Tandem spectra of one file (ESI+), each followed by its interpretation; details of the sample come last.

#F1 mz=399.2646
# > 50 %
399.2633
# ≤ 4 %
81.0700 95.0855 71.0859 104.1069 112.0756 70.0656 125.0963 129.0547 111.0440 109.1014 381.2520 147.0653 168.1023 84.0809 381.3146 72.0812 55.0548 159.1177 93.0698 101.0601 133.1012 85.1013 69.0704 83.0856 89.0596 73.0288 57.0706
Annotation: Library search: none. Formula candidates: C24H35N2O3+ (score 0.74, explains 92%). Top candidate: [M+H]+ of C24H34N2O3. Assuming C24H35N2O3+: assigned ions: 381.2520 C24H33N2O2+, 168.1023 C9H14NO2+, 159.1177 C12H15+, 133.1012 C10H13+, 129.0547 C6H9O3+, 125.0963 C8H13O+, 112.0756 C6H10NO+, 111.0440 C6H7O2+, 109.1014 C8H13+, 104.1069 C5H14NO+, 101.0601 C5H9O2+, 95.0855 C7H11+, 93.0698 C7H9+, 85.1013 C6H13+, 84.0809 C5H10N+, 83.0856 C6H11+, 81.0700 C6H9+, 73.0288 C3H5O2+, 72.0812 C4H10N+, 71.0859 C5H11+, 70.0656 C4H8N+, 69.0704 C5H9+, 57.0706 C4H9+, 55.0548 C4H7+. Retention time: 220 s.

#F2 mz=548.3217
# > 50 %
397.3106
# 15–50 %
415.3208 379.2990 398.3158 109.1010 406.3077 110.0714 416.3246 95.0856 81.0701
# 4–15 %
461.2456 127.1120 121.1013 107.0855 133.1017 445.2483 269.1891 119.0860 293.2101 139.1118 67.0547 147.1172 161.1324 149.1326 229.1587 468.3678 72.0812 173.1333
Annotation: C27H50NO8S+; most likely C27H46O8S as [M+NH4]+. No structure assigned. Retention time: 220 s.

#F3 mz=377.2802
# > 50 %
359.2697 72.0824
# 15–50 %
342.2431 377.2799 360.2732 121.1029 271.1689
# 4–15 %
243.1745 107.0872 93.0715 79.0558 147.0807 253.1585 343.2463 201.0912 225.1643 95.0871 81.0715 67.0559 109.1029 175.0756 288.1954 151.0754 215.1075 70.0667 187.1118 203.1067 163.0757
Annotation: Tentative composition C22H37N2O3+. This scan alone may not settle the call. Retention time: 220 s.

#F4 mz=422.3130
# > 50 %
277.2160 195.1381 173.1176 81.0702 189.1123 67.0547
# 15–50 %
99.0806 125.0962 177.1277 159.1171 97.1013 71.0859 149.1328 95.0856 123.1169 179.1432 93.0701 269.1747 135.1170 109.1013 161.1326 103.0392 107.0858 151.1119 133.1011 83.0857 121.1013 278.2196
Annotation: Likely the lipid MG 18:1;O3 (C21H40O7, [M+NH4]+). Retention time: 221 s.
Fragment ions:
67.0547 C5H7+
71.0859 C5H11+
81.0702 C6H9+
83.0857 C6H11+
93.0701 C7H9+
95.0856 C7H11+
97.1013 C7H13+
99.0806 C6H11O+
103.0392 C4H7O3+
107.0858 C8H11+
109.1013 C8H13+
123.1169 C9H15+
125.0962 C8H13O+
133.1011 C10H13+
135.1170 C10H15+
149.1328 C11H17+
151.1119 C10H15O+
159.1171 C12H15+
161.1326 C12H17+
173.1176 C9H17O3+
177.1277 C12H17O+
179.1432 C12H19O+
189.1123 C9H17O4+
195.1381 C12H19O2+
277.2160 C18H29O2+

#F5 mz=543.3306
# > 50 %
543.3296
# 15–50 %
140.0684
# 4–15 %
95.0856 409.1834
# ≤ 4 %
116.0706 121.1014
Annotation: The ion is C30H48NaO7+. This ion alone may not settle the call. Retention time: 221 s.

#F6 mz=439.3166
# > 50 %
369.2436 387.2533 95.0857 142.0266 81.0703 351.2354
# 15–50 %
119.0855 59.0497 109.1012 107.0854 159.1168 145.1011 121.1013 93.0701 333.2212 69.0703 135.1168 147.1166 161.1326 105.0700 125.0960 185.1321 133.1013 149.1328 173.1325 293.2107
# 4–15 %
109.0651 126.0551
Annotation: Tentative composition C24H43N2O5+. This ion alone may not settle the call. Retention time: 221 s.
Fragment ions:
59.0497 C3H7O+
69.0703 C5H9+
81.0703 C6H9+
93.0701 C7H9+
95.0857 C7H11+
105.0700 C8H9+
107.0854 C8H11+
109.0651 C7H9O+
109.1012 C8H13+
119.0855 C9H11+
125.0960 C8H13O+
126.0551 C6H8NO2+
133.1013 C10H13+
135.1168 C10H15+
142.0266 C6H6O4+•
145.1011 C11H13+
147.1166 C11H15+
149.1328 C11H17+
159.1168 C12H15+
161.1326 C12H17+
173.1325 C13H17+
185.1321 C14H17+
293.2107 C18H29O3+

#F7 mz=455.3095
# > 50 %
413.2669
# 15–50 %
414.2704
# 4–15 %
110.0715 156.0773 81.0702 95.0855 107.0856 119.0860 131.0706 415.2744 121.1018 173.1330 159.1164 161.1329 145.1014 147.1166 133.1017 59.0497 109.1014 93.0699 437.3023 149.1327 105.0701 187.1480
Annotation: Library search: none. Formula candidates: C24H43N2O6+ (score 0.20, explains 96%). Small ions: 173.1330 C13H17+, 161.1329 C12H17+, 147.1166 C11H15+, 145.1014 C11H13+, 133.1017 C10H13+, 119.0860 C9H11+, 109.1014 C8H13+, 107.0856 C8H11+, 95.0855 C7H11+, 81.0702 C6H9+, 59.0497 C3H7O+. Retention time: 221 s.

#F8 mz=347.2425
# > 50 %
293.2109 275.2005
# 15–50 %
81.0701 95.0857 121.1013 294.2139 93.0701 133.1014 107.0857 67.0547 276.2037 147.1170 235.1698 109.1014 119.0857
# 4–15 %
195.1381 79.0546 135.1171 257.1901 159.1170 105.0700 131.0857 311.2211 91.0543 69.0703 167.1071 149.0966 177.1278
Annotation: C18H35O6+; most likely C18H34O6 as [M+H]+. No structure assigned. Class: Fatty Acyls. Retention time: 222 s.
Chance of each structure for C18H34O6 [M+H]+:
Phloionic acid, O=C(O)CCCCCCCC(O)C(O)CCCCCCCC(=O)O: 0.30
something else: 0.70
Fragment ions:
67.0547 C5H7+
69.0703 C5H9+
79.0546 C6H7+
81.0701 C6H9+
91.0543 C7H7+
93.0701 C7H9+
95.0857 C7H11+
105.0700 C8H9+
107.0857 C8H11+
109.1014 C8H13+
119.0857 C9H11+
131.0857 C10H11+
133.1014 C10H13+
135.1171 C10H15+
147.1170 C11H15+
149.0966 C10H13O+
159.1170 C12H15+
167.1071 C10H15O2+
177.1278 C12H17O+
235.1698 C15H23O2+
257.1901 C18H25O+ (H10O5 lost)
275.2005 C18H27O2+ (H8O4 lost)
293.2109 C18H29O3+ (3 H2O lost)
311.2211 C18H31O4+ (2 H2O lost)

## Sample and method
Organism: Mus musculus
Instrument: Q Exactive
Preparation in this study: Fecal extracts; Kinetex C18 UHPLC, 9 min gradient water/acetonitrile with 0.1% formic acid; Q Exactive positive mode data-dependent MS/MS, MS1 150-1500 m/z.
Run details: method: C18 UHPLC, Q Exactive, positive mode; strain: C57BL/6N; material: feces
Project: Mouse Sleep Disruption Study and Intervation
